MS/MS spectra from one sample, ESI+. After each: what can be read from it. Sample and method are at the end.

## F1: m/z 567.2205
strong (>30%): 567.221 [C29H36NaO10+ precursor]
medium (5-30%): 347.110 [C16H20NaO7+] 445.183 [C22H30NaO8+ (loss of C7H6O2)]
weak (<5%): 101.060 [C5H9O2+] 109.101 111.080 [C7H11O+] 113.060 [C6H9O2+] 123.042 [C5H8NaO2+] 123.080 [C8H11O+] 137.058 [C6H10NaO2+] 137.096 149.059 [C9H9O2+] 233.078 [C11H14NaO4+] 315.159 [C19H23O4+] 315.174 [C23H23O+] 315.191 348.114 387.142 446.187 480.119
Annotation: Ion C29H36NaO10+, likely [M+Na]+ of C29H36O10; structure open. Class: Benzene and substituted derivatives. Another ion of the same compound would help confirm this. Confidence 0.83. It comes off at 457 s.

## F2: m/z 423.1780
strong (>30%): 423.178 [C23H28NaO6+ precursor]
medium (5-30%): 301.141 [C16H22NaO4+ (loss of C7H6O2)]
weak (<5%): 101.060 [C5H9O2+] 109.065 [C7H9O+] 109.101 [C8H13+] 113.060 [C6H9O2+] 115.075 [C6H11O2+] 123.042 [C5H8NaO2+] 123.080 [C8H11O+] 169.086 [C9H13O3+] 302.144
Annotation: Ion formula probably C23H28NaO6+. Confidence 0.90. It comes off at 462 s.

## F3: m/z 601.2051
strong (>30%): 233.078 [C11H14NaO4+] 601.205 [C32H34NaO10+ precursor]
medium (5-30%): 381.095 [C19H18NaO7+] 479.168
weak (<5%): 105.034 [C7H5O+] 109.065 109.101 113.060 123.042 123.080 133.086 [C6H13O3+] 149.060 163.075 177.112 234.082 261.110 [C13H18NaO4+] 315.167 315.183 382.098 415.254 421.126 [C22H22NaO7+ (loss of C10H12O3)] 480.171
Annotation: Ion C32H34NaO10+, likely [M+Na]+ of C32H34O10; structure open. Another ion of the same compound would help confirm this. Confidence 0.84. It comes off at 463 s.

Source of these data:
Sample origin: Mus musculus
MS platform: Q Exactive
Preparation in this study: Culture extracted with methanol-water (1:1), fractionated by C18 reversed-phase chromatography; fractions analysed on Q Exactive, ESI positive, C18 column, sulfadimethoxine internal standard.
Run details: material: primary neuronal culture; method: Q Exactive, C18 reverse phase, ESI positive, data-dependent MS/MS; extract: methanol-water (1:1), C18 fractions
Data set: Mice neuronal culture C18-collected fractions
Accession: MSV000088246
